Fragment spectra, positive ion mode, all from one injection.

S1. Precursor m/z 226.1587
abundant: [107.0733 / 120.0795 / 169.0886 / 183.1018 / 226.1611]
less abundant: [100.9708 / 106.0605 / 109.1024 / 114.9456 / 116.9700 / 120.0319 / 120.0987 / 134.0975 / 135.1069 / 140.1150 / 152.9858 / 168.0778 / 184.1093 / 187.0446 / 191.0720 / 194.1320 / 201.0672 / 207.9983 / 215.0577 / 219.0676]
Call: Best ion formula, uncertain: C16H20N+. Some main peaks are unassigned, so the spectrum may be mixed. Eluted at 407 s.

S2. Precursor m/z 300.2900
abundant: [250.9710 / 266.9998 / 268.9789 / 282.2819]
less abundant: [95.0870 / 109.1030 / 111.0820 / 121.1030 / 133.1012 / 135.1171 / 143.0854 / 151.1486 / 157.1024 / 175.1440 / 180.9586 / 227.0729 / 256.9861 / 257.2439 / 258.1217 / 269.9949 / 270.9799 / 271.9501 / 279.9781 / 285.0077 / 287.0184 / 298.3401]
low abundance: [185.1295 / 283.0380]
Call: Best ion formula, uncertain: C18H38NO2+. Some main peaks are unassigned, so the spectrum may be mixed. Eluted at 415 s.

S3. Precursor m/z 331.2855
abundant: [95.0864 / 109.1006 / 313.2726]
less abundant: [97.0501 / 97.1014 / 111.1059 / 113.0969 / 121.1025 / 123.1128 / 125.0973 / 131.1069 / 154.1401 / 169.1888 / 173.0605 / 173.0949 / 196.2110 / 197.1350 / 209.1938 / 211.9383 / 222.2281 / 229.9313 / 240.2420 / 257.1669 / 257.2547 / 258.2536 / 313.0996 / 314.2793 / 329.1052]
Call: Ion formula C19H39O4+; adduct and structure open. Eluted at 439 s.
Assigned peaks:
  95.0864: C7H11+
  97.1014: C7H13+
  109.1006: C8H13+
  113.0969: C7H13O+
  121.1025: C9H13+
  125.0973: C8H13O+
  131.1069: C7H15O2+
  313.2726: C19H37O3+ (H2O lost)

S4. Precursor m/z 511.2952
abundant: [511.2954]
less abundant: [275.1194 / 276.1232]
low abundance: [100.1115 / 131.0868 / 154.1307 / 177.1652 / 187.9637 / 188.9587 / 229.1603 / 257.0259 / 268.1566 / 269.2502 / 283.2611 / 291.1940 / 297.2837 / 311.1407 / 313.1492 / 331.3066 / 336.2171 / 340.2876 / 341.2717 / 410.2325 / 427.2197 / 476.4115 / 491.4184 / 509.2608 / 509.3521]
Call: Fragments with one fitting formula: 131.0868 C10H11+, 100.1115 C6H14N+. Eluted at 481 s.

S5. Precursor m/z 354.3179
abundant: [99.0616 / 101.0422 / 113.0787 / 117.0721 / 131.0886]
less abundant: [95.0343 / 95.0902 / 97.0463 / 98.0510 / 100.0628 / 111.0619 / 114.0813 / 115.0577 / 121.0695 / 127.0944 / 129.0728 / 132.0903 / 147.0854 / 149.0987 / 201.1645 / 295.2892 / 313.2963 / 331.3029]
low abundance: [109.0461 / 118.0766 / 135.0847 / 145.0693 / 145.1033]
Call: Fragments with one fitting formula: 95.0343 C3H3N4+. Eluted at 473 s.

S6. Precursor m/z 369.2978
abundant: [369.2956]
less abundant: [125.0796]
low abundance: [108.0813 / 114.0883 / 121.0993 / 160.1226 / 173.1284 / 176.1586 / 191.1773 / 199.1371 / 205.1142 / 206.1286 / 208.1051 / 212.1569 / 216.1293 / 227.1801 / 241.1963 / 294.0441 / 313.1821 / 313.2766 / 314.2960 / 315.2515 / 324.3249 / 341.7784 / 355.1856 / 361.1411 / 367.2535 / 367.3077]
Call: Fragments with one fitting formula: 108.0813 C7H10N+. Eluted at 452 s.

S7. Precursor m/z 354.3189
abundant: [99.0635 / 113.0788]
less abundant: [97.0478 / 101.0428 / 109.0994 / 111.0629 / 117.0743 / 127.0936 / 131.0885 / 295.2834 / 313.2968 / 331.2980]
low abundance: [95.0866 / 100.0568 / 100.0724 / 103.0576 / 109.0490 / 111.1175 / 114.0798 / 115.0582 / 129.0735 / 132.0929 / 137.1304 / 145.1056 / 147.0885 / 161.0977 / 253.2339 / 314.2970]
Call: Fragments with one fitting formula: 111.1175 C8H15+, 95.0866 C7H11+. Eluted at 441 s.

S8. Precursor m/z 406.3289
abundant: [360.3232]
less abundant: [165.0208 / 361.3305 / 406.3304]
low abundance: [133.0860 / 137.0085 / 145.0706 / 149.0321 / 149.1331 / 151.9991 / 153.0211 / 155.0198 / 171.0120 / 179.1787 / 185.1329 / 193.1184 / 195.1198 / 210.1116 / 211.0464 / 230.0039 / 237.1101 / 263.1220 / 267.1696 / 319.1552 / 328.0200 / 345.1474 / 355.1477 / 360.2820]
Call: Mass differences fit CH2O2 to 360.3232. Fragments with one fitting formula: 149.1331 C11H17+. Eluted at 468 s.

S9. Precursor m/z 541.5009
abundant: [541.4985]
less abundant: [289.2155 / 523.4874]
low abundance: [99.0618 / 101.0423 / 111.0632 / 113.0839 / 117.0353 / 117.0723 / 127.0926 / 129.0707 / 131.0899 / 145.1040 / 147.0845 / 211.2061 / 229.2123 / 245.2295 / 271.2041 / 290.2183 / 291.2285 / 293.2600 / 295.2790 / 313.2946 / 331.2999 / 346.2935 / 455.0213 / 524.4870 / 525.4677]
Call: Fragments with one fitting formula: 129.0707 C10H9+. Eluted at 427 s.

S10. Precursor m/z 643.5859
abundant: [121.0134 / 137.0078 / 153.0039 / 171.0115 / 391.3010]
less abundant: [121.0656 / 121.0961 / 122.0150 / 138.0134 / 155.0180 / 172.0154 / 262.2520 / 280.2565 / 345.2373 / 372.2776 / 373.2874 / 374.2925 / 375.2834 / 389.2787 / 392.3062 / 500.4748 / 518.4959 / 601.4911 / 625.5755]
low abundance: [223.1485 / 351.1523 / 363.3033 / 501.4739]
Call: Mass differences fit H2O to 625.5755. Fragments with one fitting formula: 121.0961 C4H13N2O2+. Eluted at 407 s.

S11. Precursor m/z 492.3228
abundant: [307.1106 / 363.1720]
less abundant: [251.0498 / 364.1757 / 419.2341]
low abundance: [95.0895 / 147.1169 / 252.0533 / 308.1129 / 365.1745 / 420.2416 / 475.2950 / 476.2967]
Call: Tentatively bis(2,4-ditert-butylphenyl) hydrogen phosphate, CC(C)(C)c1ccc(OP(=O)(O)Oc2ccc(C(C)(C)C)cc2C(C)(C)C)c(C(C)(C)C)c1 (C28H43O4P, [M+NH4]+). Eluted at 436 s.
Candidates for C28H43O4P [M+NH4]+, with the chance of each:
  bis(2,4-ditert-butylphenyl) hydrogen phosphate, CC(C)(C)c1ccc(OP(=O)(O)Oc2ccc(C(C)(C)C)cc2C(C)(C)C)c(C(C)(C)C)c1 (0.62)
  bis(2,6-ditert-butylphenyl) hydrogen phosphate, CC(C)(C)c1cccc(C(C)(C)C)c1OP(=O)(O)Oc1c(C(C)(C)C)cccc1C(C)(C)C (0.04)
  bis(3,5-ditert-butylphenyl) hydrogen phosphate, CC(C)(C)c1cc(OP(=O)(O)Oc2cc(C(C)(C)C)cc(C(C)(C)C)c2)cc(C(C)(C)C)c1 (0.03)
  not listed (0.31)
Assigned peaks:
  307.1106: C16H20O4P+ (C12H27N lost)
  363.1720: C20H28O4P+ (C8H19N lost)
  419.2341: C24H36O4P+ (C4H11N lost)
  475.2950: C28H44O4P+ (NH3 lost)

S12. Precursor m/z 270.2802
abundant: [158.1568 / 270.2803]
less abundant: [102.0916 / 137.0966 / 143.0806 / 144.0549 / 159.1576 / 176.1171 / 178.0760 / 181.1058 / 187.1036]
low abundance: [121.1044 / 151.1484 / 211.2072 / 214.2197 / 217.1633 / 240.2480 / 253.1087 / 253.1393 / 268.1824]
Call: Mass differences fit C4H8 to 214.2197, C3H9N to 211.2072. Eluted at 409 s.

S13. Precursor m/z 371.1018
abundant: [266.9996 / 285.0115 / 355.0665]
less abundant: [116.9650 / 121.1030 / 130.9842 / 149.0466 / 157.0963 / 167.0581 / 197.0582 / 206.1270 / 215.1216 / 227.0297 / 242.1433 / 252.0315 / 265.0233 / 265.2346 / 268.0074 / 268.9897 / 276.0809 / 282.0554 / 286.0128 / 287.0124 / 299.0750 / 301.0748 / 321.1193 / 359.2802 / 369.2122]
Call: Reads as siloxane background ion. This scan alone may not settle the call. Eluted at 430 s.

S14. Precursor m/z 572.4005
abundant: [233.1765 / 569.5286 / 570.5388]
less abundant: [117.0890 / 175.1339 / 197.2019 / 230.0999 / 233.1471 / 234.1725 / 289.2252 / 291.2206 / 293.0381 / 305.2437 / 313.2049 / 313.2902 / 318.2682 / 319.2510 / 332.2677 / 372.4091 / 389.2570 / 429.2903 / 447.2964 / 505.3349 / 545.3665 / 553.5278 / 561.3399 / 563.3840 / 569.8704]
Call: Best ion formula, uncertain: C27H58NO11+. The call may need more than this one scan. Some main peaks are unassigned, so the spectrum may be mixed. Eluted at 448 s.

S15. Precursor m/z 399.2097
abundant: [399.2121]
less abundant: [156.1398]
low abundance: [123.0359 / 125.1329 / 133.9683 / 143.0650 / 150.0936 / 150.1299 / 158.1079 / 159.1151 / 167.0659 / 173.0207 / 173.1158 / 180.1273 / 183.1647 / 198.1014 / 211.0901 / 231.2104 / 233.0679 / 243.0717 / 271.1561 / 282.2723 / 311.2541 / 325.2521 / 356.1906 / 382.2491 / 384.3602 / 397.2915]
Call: Fragments with one fitting formula: 156.1398 C9H18NO+, 125.1329 C9H17+. Eluted at 459 s.

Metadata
Mass spectrometer: maXis
Sample metadata: method: C18 reversed phase, ESI positive, maXis Q-TOF; run type: blank
Data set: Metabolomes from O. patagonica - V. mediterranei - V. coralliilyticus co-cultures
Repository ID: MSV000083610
